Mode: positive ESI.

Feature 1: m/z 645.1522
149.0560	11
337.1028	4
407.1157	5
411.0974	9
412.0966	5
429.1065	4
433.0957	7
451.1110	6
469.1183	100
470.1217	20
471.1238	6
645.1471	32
Candidate ion formulas, none certain: C29H29N2O15+ (score 0.17, explains 97%). tR 5.3 min.

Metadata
Species: Homo sapiens
Mass spectrometer: maXis
Study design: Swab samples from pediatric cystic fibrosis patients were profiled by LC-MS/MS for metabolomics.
Method: maXis LC-MS/MS
Clinical group: pediatric cystic fibrosis
Project: Pediatric CF samples
